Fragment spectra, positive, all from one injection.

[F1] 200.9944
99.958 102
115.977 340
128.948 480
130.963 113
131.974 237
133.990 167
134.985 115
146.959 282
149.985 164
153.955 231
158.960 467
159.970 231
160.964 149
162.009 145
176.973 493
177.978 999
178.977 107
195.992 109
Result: Reads as inorganic or metal-containing ion. Estimated probability 0.80. Retention time: 12.8 min.

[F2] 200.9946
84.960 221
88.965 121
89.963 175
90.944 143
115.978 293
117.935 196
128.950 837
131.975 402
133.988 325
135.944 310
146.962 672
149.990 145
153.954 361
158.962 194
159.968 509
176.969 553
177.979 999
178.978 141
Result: Reads as inorganic or metal-containing ion. Estimated probability 0.80. Retention time: 12.8 min.

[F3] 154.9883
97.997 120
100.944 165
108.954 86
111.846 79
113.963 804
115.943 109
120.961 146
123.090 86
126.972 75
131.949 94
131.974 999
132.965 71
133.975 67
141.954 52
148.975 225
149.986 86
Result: Reads as inorganic or metal-containing ion. Estimated probability 0.80. Retention time: 12.8 min.

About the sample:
Species named by the depositors: Escherichia coli
Instrument: maXis 4G
This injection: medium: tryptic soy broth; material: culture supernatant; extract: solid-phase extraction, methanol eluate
Project: AMG Bloom Attack
Tags: bacteria, cultures, bloom
